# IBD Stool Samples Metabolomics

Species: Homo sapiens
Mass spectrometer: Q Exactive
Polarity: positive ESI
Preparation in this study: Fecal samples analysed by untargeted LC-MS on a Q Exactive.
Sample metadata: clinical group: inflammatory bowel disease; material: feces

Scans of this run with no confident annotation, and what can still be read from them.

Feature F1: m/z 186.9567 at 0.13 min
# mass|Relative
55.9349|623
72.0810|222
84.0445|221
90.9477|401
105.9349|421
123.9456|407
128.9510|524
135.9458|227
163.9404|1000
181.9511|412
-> Likely inorganic or metal-containing ion.

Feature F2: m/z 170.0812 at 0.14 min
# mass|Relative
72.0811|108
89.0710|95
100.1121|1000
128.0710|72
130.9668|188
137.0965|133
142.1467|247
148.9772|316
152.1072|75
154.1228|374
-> Composition C8H12NO3+; not identified further. This scan alone may not settle the call. Much of the strong signal is not assigned to this ion.

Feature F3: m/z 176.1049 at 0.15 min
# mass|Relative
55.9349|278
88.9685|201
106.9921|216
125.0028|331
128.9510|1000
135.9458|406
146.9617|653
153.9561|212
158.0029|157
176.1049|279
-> Best ion formula, uncertain: C9H15NNaO+. Another ion of the same compound would help confirm this. Much of the strong signal is not assigned to this ion.

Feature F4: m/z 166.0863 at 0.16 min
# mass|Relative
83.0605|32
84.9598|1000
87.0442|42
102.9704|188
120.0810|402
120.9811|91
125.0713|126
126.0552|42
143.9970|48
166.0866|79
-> Composition C9H12NO2+; not identified further. Much of the strong signal is not assigned to this ion.

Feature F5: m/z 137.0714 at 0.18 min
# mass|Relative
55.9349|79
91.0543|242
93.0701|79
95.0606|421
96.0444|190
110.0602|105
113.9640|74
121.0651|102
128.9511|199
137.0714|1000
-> Composition C7H9N2O+; not identified further.

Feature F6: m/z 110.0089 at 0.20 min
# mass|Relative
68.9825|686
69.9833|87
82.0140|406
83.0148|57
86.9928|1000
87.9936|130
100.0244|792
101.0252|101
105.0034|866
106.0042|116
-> Likely magnesium adduct ion: MgC3H4NO2+.

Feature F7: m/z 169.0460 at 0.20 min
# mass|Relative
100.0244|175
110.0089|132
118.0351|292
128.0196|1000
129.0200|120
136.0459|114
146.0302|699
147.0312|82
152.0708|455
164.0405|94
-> Likely magnesium adduct ion: MgC5H9N2O3+. This scan alone may not settle the call.

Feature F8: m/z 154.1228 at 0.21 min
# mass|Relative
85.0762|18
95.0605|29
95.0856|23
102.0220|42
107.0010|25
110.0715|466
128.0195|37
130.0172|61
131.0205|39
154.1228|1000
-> Best ion formula, uncertain: C9H16NO+. This scan alone may not settle the call.

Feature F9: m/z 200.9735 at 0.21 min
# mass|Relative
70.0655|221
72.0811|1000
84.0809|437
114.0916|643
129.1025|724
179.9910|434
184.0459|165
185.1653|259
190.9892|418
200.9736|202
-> No formula scored well. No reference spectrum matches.

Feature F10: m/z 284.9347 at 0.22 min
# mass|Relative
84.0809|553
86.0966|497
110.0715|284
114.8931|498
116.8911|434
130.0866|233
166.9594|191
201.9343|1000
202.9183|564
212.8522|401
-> Low-mass fragments fit 84.0809 C5H10N+. Often a marker: 84.0809 (lysine or pipecolate immonium); isomers are possible. No formula scored well. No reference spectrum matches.

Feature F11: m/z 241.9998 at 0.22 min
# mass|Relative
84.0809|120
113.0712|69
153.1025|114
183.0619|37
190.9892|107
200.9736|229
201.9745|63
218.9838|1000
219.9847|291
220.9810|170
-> Likely inorganic or metal-containing ion. This scan alone may not settle the call.

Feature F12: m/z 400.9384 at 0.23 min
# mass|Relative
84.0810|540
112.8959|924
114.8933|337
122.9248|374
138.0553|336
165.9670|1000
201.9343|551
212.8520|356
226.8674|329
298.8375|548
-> Likely inorganic or metal-containing ion.

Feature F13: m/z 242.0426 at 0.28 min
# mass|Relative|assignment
58.0656|78|C3H8N+ loss of C5H5KO5
70.0654|1000|C4H8N+ loss of C4H5KO5
84.0809|160|C5H10N+ loss of C3H3KO5
116.0708|592|C5H10NO2+ loss of C3H3KO3
128.0821|870|
180.1134|402|
198.1242|145|
225.1346|74|
226.1185|128|
242.0425|269|C8H13KNO5+ (precursor)
-> Best ion formula, uncertain: C8H13KNO5+. Another ion of the same compound would help confirm this.

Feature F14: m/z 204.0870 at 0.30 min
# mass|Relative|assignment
70.0654|356|C4H8N+ loss of C4H6O5
84.0445|359|C4H6NO+ loss of C4H8O4
112.0870|146|
114.0552|255|C5H8NO2+ loss of C3H6O3
130.0502|358|C5H8NO3+ loss of C3H6O2
140.0709|163|C7H10NO2+ loss of CH2O2 + H2O
142.0501|323|C6H8NO3+ loss of C2H6O2
186.0764|1000|C8H12NO4+ loss of H2O
187.0798|100|
204.0869|118|C8H14NO5+ (precursor)
-> C8H14NO5+; most likely C8H13NO5 as [M+H]+. No structure assigned. Likely class: Carboxylic acids and derivatives.

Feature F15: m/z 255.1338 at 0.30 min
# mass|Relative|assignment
70.0655|1000|C4H8N+ loss of C8H11NO4
84.0809|548|C5H10N+ loss of C7H9NO4
116.0708|337|C5H10NO2+ loss of C7H9NO2
126.0553|290|C6H8NO2+ loss of C6H11NO2
130.0867|228|C6H12NO2+ loss of C6H7NO2
140.0823|641|
192.1136|376|
210.1130|176|C11H16NO3+ loss of CH3NO
237.1347|338|
255.1341|514|C12H19N2O4+ (precursor)
-> Best ion formula, uncertain: C12H19N2O4+. Likely class: Carboxylic acids and derivatives.
Candidates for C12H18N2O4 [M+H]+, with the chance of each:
- Pyridosine, Cc1cc(=O)c(O)cn1CCCCC(N)C(=O)O (0.15)
- Furosine, NC(CCCCNCC(=O)c1ccco1)C(=O)O (0.05)
- something else (0.80)

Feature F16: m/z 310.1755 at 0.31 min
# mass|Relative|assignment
70.0655|135|C4H8N+
72.0811|121|C4H10N+
84.0809|1000|C5H10N+
129.1025|170|C6H13N2O+ loss of C9H11NO3
130.0866|331|C6H12NO2+ loss of C9H12N2O2
136.0761|144|C8H10NO+ loss of C7H14N2O3
147.1131|120|C6H15N2O2+ loss of C9H9NO2
265.1548|99|C14H21N2O3+ loss of CH3NO
276.0900|119|
310.1766|294|C15H24N3O4+ (precursor)
-> Tentatively H-Lys-Tyr-OH, NCCCCC(N)C(=O)NC(Cc1ccc(O)cc1)C(=O)O or a related isomer (C15H23N3O4, [M+H]+). Likely class: Carboxylic acids and derivatives.
Candidates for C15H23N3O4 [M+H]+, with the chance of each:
- H-Lys-Tyr-OH, NCCCCC(N)C(=O)NC(Cc1ccc(O)cc1)C(=O)O (0.26)
- tyrosyllysine, NCCCCC(NC(=O)C(N)Cc1ccc(O)cc1)C(=O)O (0.12)
- something else (0.62)

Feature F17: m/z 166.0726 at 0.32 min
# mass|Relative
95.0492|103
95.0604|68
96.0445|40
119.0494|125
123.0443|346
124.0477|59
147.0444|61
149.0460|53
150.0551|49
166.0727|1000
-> Best ion formula, uncertain: C6H8N5O+.

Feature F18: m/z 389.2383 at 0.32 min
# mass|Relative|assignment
70.0655|282|C4H8N+
84.0809|1000|C5H10N+
86.0966|356|C5H12N+
110.0715|217|C5H8N3+
129.1025|974|C6H13N2O+
130.0867|424|C6H12NO2+
147.1132|365|C6H15N2O2+
149.0236|251|C8H5O3+
371.2290|264|C17H31N4O5+ loss of H2O
389.2414|202|C17H33N4O6+ (precursor)
-> Tentatively glutamylleucyllysine, CC(C)CC(NC(=O)C(N)CCC(=O)O)C(=O)NC(CCCCN)C(=O)O or a related isomer (C17H32N4O6, [M+H]+). Likely class: Polypeptides.
Candidates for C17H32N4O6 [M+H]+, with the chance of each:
- glutamylleucyllysine, CC(C)CC(NC(=O)C(N)CCC(=O)O)C(=O)NC(CCCCN)C(=O)O (0.21)
- leucylglutamyllysine, CC(C)CC(N)C(=O)NC(CCC(=O)O)C(=O)NC(CCCCN)C(=O)O (0.09)
- glutamylisoleucyllysine, CCC(C)C(NC(=O)C(N)CCC(=O)O)C(=O)NC(CCCCN)C(=O)O (0.06)
- IEK, CCC(C)C(N)C(=O)NC(CCC(=O)O)C(=O)NC(CCCCN)C(=O)O (0.04)
- something else (0.60)

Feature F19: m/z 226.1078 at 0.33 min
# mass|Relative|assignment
84.0809|758|C5H10N+ loss of C6H6O4
85.0649|212|C5H9O+ loss of C6H7NO3
96.0444|360|C5H6NO+ loss of C6H10O3
110.0714|171|
111.0442|123|C6H7O2+ loss of C5H9NO2
116.0708|117|C5H10NO2+ loss of C6H6O2
156.0769|122|
180.1022|186|C10H14NO2+ loss of CH2O2
209.1288|260|
226.1076|1000|C11H16NO4+ (precursor)
-> C11H16NO4+; most likely C11H15NO4 as [M+H]+. No structure assigned.

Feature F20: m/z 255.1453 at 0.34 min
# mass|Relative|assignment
70.0655|1000|C4H8N+ loss of C7H11N3O3
84.0809|923|C5H10N+ loss of C6H9N3O3
116.0708|345|C5H10NO2+ loss of C6H9N3O
126.0553|563|C6H8NO2+ loss of C5H11N3O
130.0866|305|C6H12NO2+ loss of C5H7N3O
140.0822|531|C6H10N3O+ loss of C5H9NO2
192.1023|279|
192.1134|318|C10H14N3O+ loss of CH5NO2
237.1347|324|C11H17N4O2+ loss of H2O
255.1452|302|C11H19N4O3+ (precursor)
-> [M+H]+ of C11H18N4O3; best candidate, uncertain: Argpyrimidine, Cc1nc(NCCCC(N)C(=O)O)nc(C)c1O. Likely class: Carboxylic acids and derivatives.
Candidates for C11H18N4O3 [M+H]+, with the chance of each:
- Argpyrimidine, Cc1nc(NCCCC(N)C(=O)O)nc(C)c1O (0.62)
- something else (0.38)

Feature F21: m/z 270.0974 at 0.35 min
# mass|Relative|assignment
70.0655|223|C4H8N+
84.0809|340|C5H10N+ loss of C7H6O6
85.0649|224|C5H9O+ loss of C7H7NO5
110.0715|281|
130.0866|111|C6H12NO2+ loss of C6H4O4
137.0462|964|
138.0496|117|
140.0346|1000|C6H6NO3+ loss of C6H10O3
166.0977|135|
270.0973|401|C12H16NO6+ (precursor)
-> Best ion formula, uncertain: C12H16NO6+. This scan alone may not settle the call.

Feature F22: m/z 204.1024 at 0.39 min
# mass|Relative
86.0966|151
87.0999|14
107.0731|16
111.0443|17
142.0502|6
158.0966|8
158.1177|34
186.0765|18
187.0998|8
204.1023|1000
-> Best ion formula, uncertain: C12H14NO2+.

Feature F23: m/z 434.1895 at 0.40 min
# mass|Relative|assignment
70.0655|133|C4H8N+
72.0811|278|C4H10N+
84.0810|136|C5H10N+
127.0870|163|C6H11N2O+
169.0974|489|C8H13N2O2+
201.0699|292|
306.1307|65|C12H24N3O2S2+ loss of C5H8N2O2
323.1573|143|C12H27N4O2S2+ loss of C5H5NO2
416.1782|82|C17H30N5O3S2+ loss of H2O
434.1894|1000|C17H32N5O4S2+ (precursor)
-> C17H32N5O4S2+; most likely C17H31N5O4S2 as [M+H]+. No structure assigned. Likely class: Carboxylic acids and derivatives.

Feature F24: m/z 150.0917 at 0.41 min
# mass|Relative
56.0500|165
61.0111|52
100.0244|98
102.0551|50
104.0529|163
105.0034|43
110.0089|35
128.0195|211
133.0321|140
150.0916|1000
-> Best ion formula, uncertain: C9H12NO+. Another ion of the same compound would help confirm this.

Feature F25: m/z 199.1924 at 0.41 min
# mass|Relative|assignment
60.0561|310|
69.0702|217|C5H9+ loss of C5H14N4
72.0811|891|C4H10N+ loss of C6H13N3
89.1074|135|C4H13N2+ loss of C6H10N2
114.1028|547|C5H12N3+ loss of C5H11N
128.1185|386|C6H14N3+ loss of C4H9N
131.1295|130|C5H15N4+ loss of C5H8
163.0867|387|
181.0974|380|
199.1923|1000|C10H23N4+ (precursor)
-> [M+H]+ of C10H22N4; best candidate, uncertain: 1-(4-aminobutyl)-2-(3-methylbut-2-enyl)guanidine, CC(C)=CCNC(=N)NCCCCN. Likely class: Organonitrogen compounds.
Candidates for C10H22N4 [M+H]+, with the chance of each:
- 1-(4-aminobutyl)-2-(3-methylbut-2-enyl)guanidine, CC(C)=CCNC(=N)NCCCCN (0.51)
- C=CC(C)(C)NC(=N)NCCCCN (in silico) (0.04)
- something else (0.45)

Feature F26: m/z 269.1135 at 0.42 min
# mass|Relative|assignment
70.0654|1000|C4H8N+ loss of C8H9NO5
84.0809|677|C5H10N+ loss of C7H7NO5
116.0708|385|C5H10NO2+ loss of C7H7NO3
136.0761|374|C8H10NO+ loss of C4H7NO4
154.0977|628|
182.0816|601|C9H12NO3+ loss of C3H5NO2
206.1292|367|
251.1503|452|
253.1548|404|
269.1122|430|C12H17N2O5+ (precursor)
-> C12H17N2O5+; most likely C12H16N2O5 as [M+H]+. No structure assigned. Likely class: Carboxylic acids and derivatives.
Candidates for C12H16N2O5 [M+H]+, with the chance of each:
- Ser-Tyr, NC(CO)C(=O)NC(Cc1ccc(O)cc1)C(=O)O (0.40)
- something else (0.60)

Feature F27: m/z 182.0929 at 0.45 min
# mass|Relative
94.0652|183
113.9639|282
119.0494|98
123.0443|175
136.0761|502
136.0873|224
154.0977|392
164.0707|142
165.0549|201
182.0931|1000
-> Best ion formula, uncertain: C8H12N3O2+. The call may need more than this one scan.

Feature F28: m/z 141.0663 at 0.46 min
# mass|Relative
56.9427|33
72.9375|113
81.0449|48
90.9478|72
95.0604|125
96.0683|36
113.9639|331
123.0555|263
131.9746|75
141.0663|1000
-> Best ion formula, uncertain: C6H9N2O2+.

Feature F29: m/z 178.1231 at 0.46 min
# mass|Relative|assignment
84.0809|31|C5H10N+ loss of C6H6O
86.0966|16|C5H12N+ loss of C6H4O
87.0442|25|
96.0445|18|C5H6NO+ loss of C6H10
120.0811|21|C8H10N+ loss of C3H6O
121.0889|120|C8H11N+•
160.0758|64|
161.0792|22|
161.1073|13|
178.1230|1000|C11H16NO+ (precursor)
-> Best ion formula, uncertain: C11H16NO+.

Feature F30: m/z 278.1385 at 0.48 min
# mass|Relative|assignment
70.0655|241|C4H8N+
81.0337|98|C5H5O+ loss of C10H15NO3
84.0809|106|C5H10N+ loss of C10H10O4
104.0529|65|
130.0866|57|C6H12NO2+ loss of C9H8O2
133.0321|66|
150.0587|87|
232.0830|104|
260.0781|140|
278.1387|1000|C15H20NO4+ (precursor)
-> Best ion formula, uncertain: C15H20NO4+. This scan alone may not settle the call.
